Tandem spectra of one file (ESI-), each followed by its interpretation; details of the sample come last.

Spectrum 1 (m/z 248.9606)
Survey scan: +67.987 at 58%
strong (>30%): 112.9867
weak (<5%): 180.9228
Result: Reads as inorganic or metal-containing ion. RT 11.9 min. Energy setting: 30.

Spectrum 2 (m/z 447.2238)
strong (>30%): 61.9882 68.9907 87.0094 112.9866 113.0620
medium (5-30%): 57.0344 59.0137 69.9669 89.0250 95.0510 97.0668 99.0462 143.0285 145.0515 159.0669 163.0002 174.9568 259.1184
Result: By mass alone: 97.0668 C6H9O-, 95.0510 C6H7O-, 89.0250 C3H5O3-, 87.0094 C3H3O3-, 59.0137 C2H3O2-, 57.0344 C3H5O-. The spectrum may be mixed. RT 12.0 min. Energy setting: 30.

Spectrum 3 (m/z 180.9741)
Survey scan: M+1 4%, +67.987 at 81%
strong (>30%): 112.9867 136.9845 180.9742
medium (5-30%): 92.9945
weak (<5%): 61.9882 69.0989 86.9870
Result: Reads as inorganic or metal-containing ion. RT 12.1 min. Energy setting: 30.

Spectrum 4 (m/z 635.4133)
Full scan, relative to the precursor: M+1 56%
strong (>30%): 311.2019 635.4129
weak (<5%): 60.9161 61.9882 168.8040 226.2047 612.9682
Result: Ranked ion formulas (unconfirmed): C31H59N2O11- 0.26. RT 12.2 min. Energy setting: 30.

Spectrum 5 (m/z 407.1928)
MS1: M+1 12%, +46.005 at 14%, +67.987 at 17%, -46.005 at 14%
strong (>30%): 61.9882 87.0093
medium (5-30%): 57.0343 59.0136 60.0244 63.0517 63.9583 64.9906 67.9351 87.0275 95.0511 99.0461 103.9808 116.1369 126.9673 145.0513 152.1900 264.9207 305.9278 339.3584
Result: By mass alone: 95.0511 C6H7O-, 87.0093 C3H3O3-, 59.0136 C2H3O2-, 57.0343 C3H5O-. RT 12.2 min. Energy setting: 30.

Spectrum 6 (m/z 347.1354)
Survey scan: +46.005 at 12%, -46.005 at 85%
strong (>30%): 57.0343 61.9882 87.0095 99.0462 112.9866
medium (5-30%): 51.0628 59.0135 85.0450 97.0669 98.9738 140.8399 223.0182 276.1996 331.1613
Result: By mass alone: 87.0095 C3H3O3-, 59.0135 C2H3O2-, 57.0343 C3H5O-. RT 12.5 min. Energy setting: 30.

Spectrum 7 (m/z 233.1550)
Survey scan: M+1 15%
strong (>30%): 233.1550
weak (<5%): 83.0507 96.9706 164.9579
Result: Tentative composition C15H21O2-. A better scan would help confirm this. RT 12.5 min. Energy setting: 30.

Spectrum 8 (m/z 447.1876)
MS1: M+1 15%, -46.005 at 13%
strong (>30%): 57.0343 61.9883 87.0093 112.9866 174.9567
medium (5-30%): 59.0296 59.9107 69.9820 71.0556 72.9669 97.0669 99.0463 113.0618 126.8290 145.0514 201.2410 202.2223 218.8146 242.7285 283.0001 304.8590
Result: By mass alone: 87.0093 C3H3O3-, 57.0343 C3H5O-. RT 12.6 min. Energy setting: 30.

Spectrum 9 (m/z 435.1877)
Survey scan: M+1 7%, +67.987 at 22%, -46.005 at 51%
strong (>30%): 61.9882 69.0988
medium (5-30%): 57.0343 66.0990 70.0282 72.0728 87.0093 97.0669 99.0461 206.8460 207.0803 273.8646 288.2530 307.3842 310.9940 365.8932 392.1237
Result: By mass alone: 87.0093 C3H3O3-, 57.0343 C3H5O-. RT 12.8 min. Energy setting: 30.

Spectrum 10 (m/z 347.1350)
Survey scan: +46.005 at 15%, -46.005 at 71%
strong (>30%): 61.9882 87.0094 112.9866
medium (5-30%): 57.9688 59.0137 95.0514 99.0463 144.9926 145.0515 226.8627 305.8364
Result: By mass alone: 87.0094 C3H3O3-, 59.0137 C2H3O2-. RT 13.0 min. Energy setting: 30.

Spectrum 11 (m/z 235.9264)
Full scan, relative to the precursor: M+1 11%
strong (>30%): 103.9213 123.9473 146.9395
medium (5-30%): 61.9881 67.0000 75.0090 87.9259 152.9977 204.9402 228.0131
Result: Reads as inorganic or metal-containing ion. RT 13.0 min. Energy setting: 30.

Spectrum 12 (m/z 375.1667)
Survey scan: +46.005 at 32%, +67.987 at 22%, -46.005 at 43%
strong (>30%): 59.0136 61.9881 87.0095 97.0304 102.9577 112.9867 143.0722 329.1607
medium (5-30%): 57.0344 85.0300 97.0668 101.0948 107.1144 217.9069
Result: Tentative composition C17H27O9-. The call may need more than this one scan. RT 13.1 min. Energy setting: 30.
Assigned peaks: 57.0344 C3H5O- | 59.0136 C2H3O2- | 85.0300 C4H5O2- | 87.0095 C3H3O3- | 97.0304 C5H5O2- | 97.0668 C6H9O- | 143.0722 C7H11O3- | 329.1607 C16H25O7- (loss of CH2O2)

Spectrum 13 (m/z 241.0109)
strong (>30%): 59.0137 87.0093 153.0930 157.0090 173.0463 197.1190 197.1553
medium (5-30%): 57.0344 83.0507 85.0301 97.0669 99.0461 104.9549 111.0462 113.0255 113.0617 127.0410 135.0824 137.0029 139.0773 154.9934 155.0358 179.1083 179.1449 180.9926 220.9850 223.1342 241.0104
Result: Tentative composition C6H4F7O2-. The call may need more than this one scan. Much of the strong signal is not assigned to this ion. The spectrum may be mixed. RT 13.2 min. Energy setting: 30.

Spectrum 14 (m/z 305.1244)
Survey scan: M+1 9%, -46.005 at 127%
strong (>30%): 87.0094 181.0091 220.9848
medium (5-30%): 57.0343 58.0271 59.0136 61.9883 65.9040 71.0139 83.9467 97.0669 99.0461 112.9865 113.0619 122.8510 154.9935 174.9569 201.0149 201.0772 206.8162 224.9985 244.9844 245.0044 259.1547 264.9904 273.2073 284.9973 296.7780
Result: Tentative composition C13H21O8-. Another ion of the same compound would help confirm this. RT 13.4 min. Energy setting: 30.
Assigned peaks: 57.0343 C3H5O- | 59.0136 C2H3O2- | 71.0139 C3H3O2- | 87.0094 C3H3O3- | 97.0669 C6H9O- | 99.0461 C5H7O2- | 113.0619 C6H9O2- | 201.0772 C9H13O5-

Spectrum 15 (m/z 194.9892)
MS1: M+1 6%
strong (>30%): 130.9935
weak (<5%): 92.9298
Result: Ranked ion formulas (unconfirmed): C5H8O4PS- 0.16. RT 13.4 min. Energy setting: 30.

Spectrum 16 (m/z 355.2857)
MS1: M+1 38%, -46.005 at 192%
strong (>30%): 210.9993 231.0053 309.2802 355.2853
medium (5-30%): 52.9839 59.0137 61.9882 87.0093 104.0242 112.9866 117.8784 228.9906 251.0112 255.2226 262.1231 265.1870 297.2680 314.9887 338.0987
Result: The ion is C21H39O4-. RT 13.4 min. Energy setting: 30.

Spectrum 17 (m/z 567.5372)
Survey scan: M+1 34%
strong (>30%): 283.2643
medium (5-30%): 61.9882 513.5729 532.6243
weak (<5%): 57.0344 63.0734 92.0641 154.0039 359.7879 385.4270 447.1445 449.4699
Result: The ion is C36H71O4-. A better scan would help confirm this. RT 13.5 min. Energy setting: 30.
Assigned peaks: 57.0344 C3H5O- | 283.2643 C18H35O2-

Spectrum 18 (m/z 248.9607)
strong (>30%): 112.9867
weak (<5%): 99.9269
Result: Reads as inorganic or metal-containing ion. The spectrum may be mixed. RT 13.5 min. Energy setting: 30.

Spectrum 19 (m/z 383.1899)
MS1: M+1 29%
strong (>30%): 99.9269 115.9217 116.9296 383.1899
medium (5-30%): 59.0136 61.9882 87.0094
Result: By mass alone: 87.0094 C3H3O3-, 59.0136 C2H3O2-. RT 13.5 min. Energy setting: 30.

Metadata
Organism or sample type: Homo sapiens
MS platform: Thermo Q Exactive Orbitrap
Preparation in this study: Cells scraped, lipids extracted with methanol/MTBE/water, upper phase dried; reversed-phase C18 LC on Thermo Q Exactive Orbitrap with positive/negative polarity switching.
Material: pancreatic cancer cells
Extract: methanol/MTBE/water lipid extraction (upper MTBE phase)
Strain: MiaPaCa-2
Run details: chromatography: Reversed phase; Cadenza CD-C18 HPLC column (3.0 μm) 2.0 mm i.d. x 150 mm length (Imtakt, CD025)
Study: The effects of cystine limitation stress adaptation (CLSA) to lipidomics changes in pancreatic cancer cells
